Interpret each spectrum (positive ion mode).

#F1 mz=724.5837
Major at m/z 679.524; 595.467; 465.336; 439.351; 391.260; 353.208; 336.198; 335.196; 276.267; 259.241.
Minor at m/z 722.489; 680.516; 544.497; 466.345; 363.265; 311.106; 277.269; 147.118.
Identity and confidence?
Neutral losses: C2H7N to 679.524. No confident formula. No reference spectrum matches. It comes off at 9.0 min.

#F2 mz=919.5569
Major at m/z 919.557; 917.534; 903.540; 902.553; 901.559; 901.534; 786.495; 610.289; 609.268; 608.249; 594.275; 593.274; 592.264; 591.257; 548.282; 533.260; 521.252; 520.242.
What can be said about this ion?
Ion formula probably C55H75N4O8+. It comes off at 9.1 min.
Fragment ions: m/z 919.557 precursor; m/z 903.540 C55H73N3O8+•; m/z 902.553 C55H74N4O7+•; m/z 610.289 C36H40N3O6+; m/z 609.268 C35H37N4O6+; m/z 608.249 C36H36N2O7+•; m/z 593.274 C35H37N4O5+; m/z 592.264 C32H38N3O8+; m/z 548.282 C36H38NO4+; m/z 533.260 C26H37N4O8+; m/z 520.242 C29H34N3O6+

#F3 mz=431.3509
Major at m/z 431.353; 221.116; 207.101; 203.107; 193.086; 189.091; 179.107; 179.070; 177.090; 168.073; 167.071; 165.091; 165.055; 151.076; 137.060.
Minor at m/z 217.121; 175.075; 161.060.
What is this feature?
Likely formula C28H46O3 ([M+H]+, ion C28H47O3+). It comes off at 9.2 min.
Ranked candidates for C28H46O3 [M+H]+: CC1=C(C)C2=C(CCC(C)(CCCC(C)CCCC(C)CCCC(C)C)O2)C(=O)C1=O (11%); CC(=CCC1=C(O)C(C)=C(C)C(=O)C1=O)CCCC(C)CCCC(C)CCCC(C)C (6%); Cc1c(O)cc2c(c1C)OC(C)(CCCC(C)CCCC(C)CCCC(C)C)CC2=O (5%); Cc1c(O)cc2c(c1C=O)OC(C)(CCCC(C)CCCC(C)CCCC(C)C)CC2 (3%); not listed (75%)
Fragment ions: m/z 431.353 precursor; m/z 221.116 C13H17O3+; m/z 217.121 C14H17O2+; m/z 207.101 C12H15O3+; m/z 203.107 C13H15O2+; m/z 193.086 C11H13O3+; m/z 189.091 C12H13O2+; m/z 179.107 C11H15O2+; m/z 179.070 C10H11O3+; m/z 175.075 C11H11O2+; m/z 167.071 C9H11O3+; m/z 165.091 C10H13O2+; m/z 165.055 C9H9O3+; m/z 161.060 C10H9O2+; m/z 151.076 C9H11O2+; m/z 137.060 C8H9O2+

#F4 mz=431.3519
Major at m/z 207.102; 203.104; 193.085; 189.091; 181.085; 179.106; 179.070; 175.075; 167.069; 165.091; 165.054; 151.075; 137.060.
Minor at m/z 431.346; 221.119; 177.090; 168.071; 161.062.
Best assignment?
Likely formula C28H46O3 ([M+H]+, ion C28H47O3+). It comes off at 9.2 min.
Ranked candidates for C28H46O3 [M+H]+: CC1=C(C)C2=C(CCC(C)(CCCC(C)CCCC(C)CCCC(C)C)O2)C(=O)C1=O (11%); CC(=CCC1=C(O)C(C)=C(C)C(=O)C1=O)CCCC(C)CCCC(C)CCCC(C)C (6%); Cc1c(O)cc2c(c1C)OC(C)(CCCC(C)CCCC(C)CCCC(C)C)CC2=O (5%); Cc1c(O)cc2c(c1C=O)OC(C)(CCCC(C)CCCC(C)CCCC(C)C)CC2 (3%); not listed (75%)
Fragment ions: m/z 207.102 C12H15O3+; m/z 193.085 C11H13O3+; m/z 189.091 C12H13O2+; m/z 181.085 C10H13O3+; m/z 179.106 C11H15O2+; m/z 179.070 C10H11O3+; m/z 177.090 C11H13O2+; m/z 175.075 C11H11O2+; m/z 167.069 C9H11O3+; m/z 165.091 C10H13O2+; m/z 165.054 C9H9O3+; m/z 151.075 C9H11O2+; m/z 137.060 C8H9O2+

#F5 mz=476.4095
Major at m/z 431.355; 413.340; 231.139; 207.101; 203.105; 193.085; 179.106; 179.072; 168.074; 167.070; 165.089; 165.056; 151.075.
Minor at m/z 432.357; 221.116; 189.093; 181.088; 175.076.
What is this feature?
Ion formula probably C30H54NO3+. This scan alone may not settle the call. It comes off at 9.2 min.
Fragment ions: m/z 413.340 C28H45O2+ loss of C2H9NO; m/z 221.116 C13H17O3+; m/z 207.101 C12H15O3+; m/z 193.085 C11H13O3+; m/z 179.106 C11H15O2+; m/z 175.076 C11H11O2+; m/z 167.070 C9H11O3+; m/z 151.075 C9H11O2+

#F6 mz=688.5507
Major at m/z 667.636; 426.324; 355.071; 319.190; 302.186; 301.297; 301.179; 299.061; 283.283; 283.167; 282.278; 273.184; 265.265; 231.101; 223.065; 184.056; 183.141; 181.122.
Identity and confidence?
No confident formula. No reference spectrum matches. It comes off at 9.3 min.

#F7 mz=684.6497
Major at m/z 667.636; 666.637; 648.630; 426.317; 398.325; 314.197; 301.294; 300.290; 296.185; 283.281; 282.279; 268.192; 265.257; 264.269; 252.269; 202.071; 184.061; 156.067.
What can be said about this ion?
Probably Cer 42:0;O4, C42H85NO5, as [M+H]+. It comes off at 9.3 min.
Fragment ions: m/z 666.637 C42H84NO4+ loss of H2O; m/z 648.630 C42H82NO3+ loss of 2 H2O; m/z 300.290 C18H38NO2+; m/z 282.279 C18H36NO+; m/z 268.192 C15H26NO3+; m/z 264.269 C18H34N+; m/z 252.269 C17H34N+

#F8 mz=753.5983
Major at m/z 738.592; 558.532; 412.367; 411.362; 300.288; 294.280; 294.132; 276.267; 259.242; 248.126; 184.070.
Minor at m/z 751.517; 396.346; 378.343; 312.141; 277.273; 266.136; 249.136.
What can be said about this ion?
Tentatively the lipid HexCer 37:4;O2 (C43H77NO8, [M+NH4]+). It comes off at 9.3 min.
Fragment ions: m/z 411.362 C29H47O+; m/z 396.346 C24H46NO3+; m/z 294.280 C19H36NO+; m/z 294.132 C15H20NO5+; m/z 276.267 C19H34N+; m/z 259.242 C19H31+

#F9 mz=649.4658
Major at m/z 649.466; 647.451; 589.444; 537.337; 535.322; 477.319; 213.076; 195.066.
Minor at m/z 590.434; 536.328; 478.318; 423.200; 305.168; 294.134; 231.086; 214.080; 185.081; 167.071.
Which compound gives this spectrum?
Neutral losses: C2H4O2 to 589.444. By mass alone: 167.071 C9H11O3+. No confident formula. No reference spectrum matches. It comes off at 9.3 min.

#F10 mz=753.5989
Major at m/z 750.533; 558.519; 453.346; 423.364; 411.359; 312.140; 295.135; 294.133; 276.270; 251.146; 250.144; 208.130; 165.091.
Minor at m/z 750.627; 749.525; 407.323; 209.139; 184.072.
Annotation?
Tentatively the lipid HexCer 37:4;O2 (C43H77NO8, [M+NH4]+). This scan alone may not settle the call. It comes off at 9.4 min.
Fragment ions: m/z 453.346 C26H47NO5+•; m/z 411.359 C24H47N2O3+; m/z 294.133 C15H20NO5+; m/z 250.144 C14H20NO3+; m/z 165.091 C10H13O2+

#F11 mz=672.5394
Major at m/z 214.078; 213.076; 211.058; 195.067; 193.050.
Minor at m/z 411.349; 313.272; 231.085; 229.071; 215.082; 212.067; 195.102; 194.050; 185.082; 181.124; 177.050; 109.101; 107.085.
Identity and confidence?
Ion formula probably C38H74NO8+. It comes off at 9.4 min.
Fragment ions: m/z 313.272 C19H37O3+; m/z 229.071 C10H13O6+; m/z 213.076 C10H13O5+; m/z 195.102 C11H15O3+; m/z 195.067 C13H9NO+•; m/z 193.050 C10H9O4+; m/z 107.085 C8H11+

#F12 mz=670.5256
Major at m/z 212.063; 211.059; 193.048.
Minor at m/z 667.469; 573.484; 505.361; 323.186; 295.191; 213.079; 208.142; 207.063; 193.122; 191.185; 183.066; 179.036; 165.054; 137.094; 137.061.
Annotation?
Likely formula C38H68O8 ([M+NH4]+, ion C38H72NO8+). This scan alone may not settle the call. It comes off at 9.4 min.
Ranked candidates for C38H68O8 [M+NH4]+: CCCCCCCCCCCCC(O)C1CCC(C(O)CCCC2OC(C)(C)OC2CCCCCC(O)CC2=CC(C)OC2=O)O1 (15%); CCCCCCCCCCCCC(O)C1CCC(C(O)CCC2CC(CCCCCC(O)CC3=CC(C)OC3=O)OC(C)(C)O2)O1 (9%); CCCCCCCCCCCCC1OC(C)(C)OC1CCC(O)C1CCC(CC(O)CCCCCC(O)CC2=CC(C)OC2=O)O1 (7%); CCCCCCCCCCCCC(O)C1CCC(C(O)CCC(O)C2CCC(CCCCCCC(O)CC3=CC(C)OC3=O)O2)O1 (4%); not listed (65%)
Fragment ions: m/z 573.484 C37H65O4+ loss of CH7NO4; m/z 323.186 C18H27O5+; m/z 295.191 C17H27O4+; m/z 211.059 C10H11O5+; m/z 193.122 C12H17O2+; m/z 193.048 C10H9O4+; m/z 165.054 C9H9O3+

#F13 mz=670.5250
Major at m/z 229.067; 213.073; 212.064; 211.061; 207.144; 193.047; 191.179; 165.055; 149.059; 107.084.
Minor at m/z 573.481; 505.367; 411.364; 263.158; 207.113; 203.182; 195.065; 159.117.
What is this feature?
Likely formula C38H68O8 ([M+NH4]+, ion C38H72NO8+). This scan alone may not settle the call. It comes off at 9.4 min.
Ranked candidates for C38H68O8 [M+NH4]+: CCCCCCCCCCCCC(O)C1CCC(C(O)CCCC2OC(C)(C)OC2CCCCCC(O)CC2=CC(C)OC2=O)O1 (15%); CCCCCCCCCCCCC(O)C1CCC(C(O)CCC2CC(CCCCCC(O)CC3=CC(C)OC3=O)OC(C)(C)O2)O1 (9%); CCCCCCCCCCCCC1OC(C)(C)OC1CCC(O)C1CCC(CC(O)CCCCCC(O)CC2=CC(C)OC2=O)O1 (7%); CCCCCCCCCCCCC(O)C1CCC(C(O)CCC(O)C2CCC(CCCCCCC(O)CC3=CC(C)OC3=O)O2)O1 (4%); not listed (65%)
Fragment ions: m/z 211.061 C10H11O5+; m/z 195.065 C10H11O4+; m/z 191.179 C14H23+; m/z 165.055 C9H9O3+; m/z 159.117 C12H15+; m/z 149.059 C9H9O2+; m/z 107.084 C8H11+

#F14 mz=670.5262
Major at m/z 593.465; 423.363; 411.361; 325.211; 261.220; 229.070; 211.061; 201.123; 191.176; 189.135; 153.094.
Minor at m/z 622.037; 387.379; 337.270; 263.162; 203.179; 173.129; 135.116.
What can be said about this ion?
Ion formula probably C38H72NO8+. This scan alone may not settle the call. It comes off at 9.4 min.
Ranked candidates for C38H68O8 [M+NH4]+: CCCCCCCCCCCCC(O)C1CCC(C(O)CCCC2OC(C)(C)OC2CCCCCC(O)CC2=CC(C)OC2=O)O1 (13%); CCCCCCCCCCCCC(O)C1CCC(C(O)CCC2CC(CCCCCC(O)CC3=CC(C)OC3=O)OC(C)(C)O2)O1 (8%); CCCCCCCCCCCCC1OC(C)(C)OC1CCC(O)C1CCC(CC(O)CCCCCC(O)CC2=CC(C)OC2=O)O1 (6%); CCCCCCCCCCCCC(O)C1CCC(C(O)CCC(O)C2CCC(CCCCCCC(O)CC3=CC(C)OC3=O)O2)O1 (4%); not listed (69%)
Fragment ions: m/z 593.465 C35H63NO6+•; m/z 261.220 C18H29O+; m/z 229.070 C10H13O6+; m/z 211.061 C10H11O5+; m/z 203.179 C15H23+

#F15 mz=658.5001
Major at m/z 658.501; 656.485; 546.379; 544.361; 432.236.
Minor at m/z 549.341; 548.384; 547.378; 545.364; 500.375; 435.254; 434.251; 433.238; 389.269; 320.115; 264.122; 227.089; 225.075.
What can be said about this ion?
Tentative formulas, best first: C40H68NO6+, score 0.11. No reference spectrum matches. It comes off at 9.5 min.

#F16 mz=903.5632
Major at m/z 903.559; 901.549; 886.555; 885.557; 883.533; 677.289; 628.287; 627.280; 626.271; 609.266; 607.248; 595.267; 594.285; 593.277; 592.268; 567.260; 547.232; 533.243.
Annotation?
Ion formula probably C55H75N4O7+. Class: Tetrapyrroles and derivatives. It comes off at 9.7 min.
Fragment ions: m/z 903.559 precursor; m/z 886.555 C55H74N4O6+•; m/z 628.287 C35H40N4O7+•; m/z 627.280 C35H39N4O7+; m/z 626.271 C35H38N4O7+•; m/z 595.267 C37H39O7+; m/z 594.285 C37H40NO6+; m/z 593.277 C35H37N4O5+; m/z 592.268 C37H38NO6+; m/z 567.260 C33H35N4O5+; m/z 547.232 C33H31N4O4+; m/z 533.243 C34H33N2O4+

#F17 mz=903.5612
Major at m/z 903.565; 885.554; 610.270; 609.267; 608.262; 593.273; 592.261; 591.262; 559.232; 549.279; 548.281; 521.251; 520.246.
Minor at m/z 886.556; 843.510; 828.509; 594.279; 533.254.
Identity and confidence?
Likely formula C55H74N4O7 ([M+H]+, ion C55H75N4O7+). Class: Tetrapyrroles and derivatives. It comes off at 10.0 min.
Fragment ions: m/z 903.565 precursor; m/z 885.554 C55H73N4O6+ loss of H2O; m/z 609.267 C35H37N4O6+; m/z 608.262 C37H38NO7+; m/z 593.273 C35H37N4O5+; m/z 591.262 C35H35N4O5+; m/z 559.232 C34H31N4O4+; m/z 548.281 C36H38NO4+

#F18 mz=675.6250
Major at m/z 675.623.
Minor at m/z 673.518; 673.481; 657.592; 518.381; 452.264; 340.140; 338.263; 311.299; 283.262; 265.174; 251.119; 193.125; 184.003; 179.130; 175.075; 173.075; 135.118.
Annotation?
Ion formula probably C42H84NaO4+. This ion alone may not settle the call. It comes off at 10.0 min.

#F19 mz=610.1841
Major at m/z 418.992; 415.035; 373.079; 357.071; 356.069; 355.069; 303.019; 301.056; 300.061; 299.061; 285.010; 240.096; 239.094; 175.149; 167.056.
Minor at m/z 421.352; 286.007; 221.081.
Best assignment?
Likely siloxane background ion. This scan alone may not settle the call. It comes off at 10.1 min.

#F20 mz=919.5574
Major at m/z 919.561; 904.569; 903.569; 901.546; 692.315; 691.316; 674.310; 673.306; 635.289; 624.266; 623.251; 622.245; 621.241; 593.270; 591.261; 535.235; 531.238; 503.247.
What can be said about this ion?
Neutral losses: H2O to 901.546. No confident formula. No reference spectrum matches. It comes off at 10.2 min.

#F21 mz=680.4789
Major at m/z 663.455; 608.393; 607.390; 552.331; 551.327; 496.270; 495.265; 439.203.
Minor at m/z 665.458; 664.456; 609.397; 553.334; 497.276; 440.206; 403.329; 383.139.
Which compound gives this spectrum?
Likely Tris(2,4-di-tert-butylphenyl)phosphate, CC(C)(C)c1ccc(OP(=O)(Oc2ccc(C(C)(C)C)cc2C(C)(C)C)Oc2ccc(C(C)(C)C)cc2C(C)(C)C)c(C(C)(C)C)c1 (C42H63O4P, [M+NH4]+). Class: Organic phosphoric acids and derivatives. It comes off at 10.3 min.
Ranked candidates for C42H63O4P [M+NH4]+: Tris(2,4-di-tert-butylphenyl)phosphate, CC(C)(C)c1ccc(OP(=O)(Oc2ccc(C(C)(C)C)cc2C(C)(C)C)Oc2ccc(C(C)(C)C)cc2C(C)(C)C)c(C(C)(C)C)c1 (80%); not listed (20%)
Fragment ions: m/z 663.455 C42H64O4P+ loss of NH3; m/z 607.390 C38H56O4P+ loss of C4H11N; m/z 551.327 C34H48O4P+; m/z 495.265 C30H40O4P+; m/z 439.203 C26H32O4P+

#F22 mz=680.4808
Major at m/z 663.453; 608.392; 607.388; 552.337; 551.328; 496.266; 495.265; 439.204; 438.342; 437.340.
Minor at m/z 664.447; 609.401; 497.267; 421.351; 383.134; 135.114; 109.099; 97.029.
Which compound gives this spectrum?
[M+NH4]+ of C42H63O4P; best candidate, uncertain: Tris(2,4-di-tert-butylphenyl)phosphate, CC(C)(C)c1ccc(OP(=O)(Oc2ccc(C(C)(C)C)cc2C(C)(C)C)Oc2ccc(C(C)(C)C)cc2C(C)(C)C)c(C(C)(C)C)c1. It comes off at 10.3 min.
Ranked candidates for C42H63O4P [M+NH4]+: Tris(2,4-di-tert-butylphenyl)phosphate, CC(C)(C)c1ccc(OP(=O)(Oc2ccc(C(C)(C)C)cc2C(C)(C)C)Oc2ccc(C(C)(C)C)cc2C(C)(C)C)c(C(C)(C)C)c1 (64%); tris(3,5-ditert-butylphenyl) phosphate, CC(C)(C)c1cc(OP(=O)(Oc2cc(C(C)(C)C)cc(C(C)(C)C)c2)Oc2cc(C(C)(C)C)cc(C(C)(C)C)c2)cc(C(C)(C)C)c1 (9%); tris(2,5-ditert-butylphenyl) phosphate, CC(C)(C)c1ccc(C(C)(C)C)c(OP(=O)(Oc2cc(C(C)(C)C)ccc2C(C)(C)C)Oc2cc(C(C)(C)C)ccc2C(C)(C)C)c1 (4%); not listed (23%)
Fragment ions: m/z 664.447 C41H63NO4P+ loss of CH4; m/z 663.453 C42H64O4P+ loss of NH3; m/z 607.388 C38H56O4P+ loss of C4H11N; m/z 552.337 C34H49O4P+•; m/z 551.328 C34H48O4P+; m/z 495.265 C30H40O4P+; m/z 439.204 C26H32O4P+

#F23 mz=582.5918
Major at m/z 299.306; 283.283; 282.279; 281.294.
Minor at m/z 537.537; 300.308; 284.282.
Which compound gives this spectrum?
[M+NH4]+ of C36H72N2O2; probably N-[2-(hexadecanoylamino)ethyl]octadecanamide, CCCCCCCCCCCCCCCCCC(=O)NCCNC(=O)CCCCCCCCCCCCCCC or a near isomer. It comes off at 10.4 min.
Ranked candidates for C36H72N2O2 [M+NH4]+: N-[2-(hexadecanoylamino)ethyl]octadecanamide, CCCCCCCCCCCCCCCCCC(=O)NCCNC(=O)CCCCCCCCCCCCCCC (71%); not listed (29%)
Fragment ions: m/z 537.537 C34H69N2O2+ loss of C2H7N; m/z 299.306 C18H39N2O+; m/z 282.279 C18H36NO+; m/z 281.294 C18H37N2+

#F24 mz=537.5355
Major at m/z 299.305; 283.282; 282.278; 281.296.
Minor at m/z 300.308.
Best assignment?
[M+H]+ of C34H68N2O2; a weak lead is N-[2-(hexadecanoylamino)ethyl]hexadecanamide, CCCCCCCCCCCCCCCC(=O)NCCNC(=O)CCCCCCCCCCCCCCC or something close to it. Class: Fatty Acyls. It comes off at 10.4 min.
Ranked candidates for C34H68N2O2 [M+H]+: N-[2-(hexadecanoylamino)ethyl]hexadecanamide, CCCCCCCCCCCCCCCC(=O)NCCNC(=O)CCCCCCCCCCCCCCC (68%); not listed (32%)
Fragment ions: m/z 299.305 C18H39N2O+; m/z 282.278 C18H36NO+; m/z 281.296 C18H37N2+

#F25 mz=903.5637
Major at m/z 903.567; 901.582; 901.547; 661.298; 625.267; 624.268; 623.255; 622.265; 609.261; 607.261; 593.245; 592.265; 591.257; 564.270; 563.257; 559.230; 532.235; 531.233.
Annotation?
Ion formula probably C55H75N4O7+. Class: Tetrapyrroles and derivatives. It comes off at 10.4 min.
Fragment ions: m/z 903.567 precursor; m/z 661.298 C39H41N4O6+; m/z 625.267 C35H37N4O7+; m/z 624.268 C36H38N3O7+; m/z 622.265 C37H38N2O7+•; m/z 609.261 C36H37N2O7+; m/z 592.265 C35H36N4O5+•; m/z 591.257 C35H35N4O5+; m/z 564.270 C31H38N3O7+; m/z 559.230 C31H33N3O7+•; m/z 532.235 C34H32N2O4+•; m/z 531.233 C30H33N3O6+•

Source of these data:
Organism or sample type: Atta texana
Acquired on: maXis
Setting: fungus garden layer C
Extract: dichloromethane-methanol (2:1)
Material: fungus garden
Method: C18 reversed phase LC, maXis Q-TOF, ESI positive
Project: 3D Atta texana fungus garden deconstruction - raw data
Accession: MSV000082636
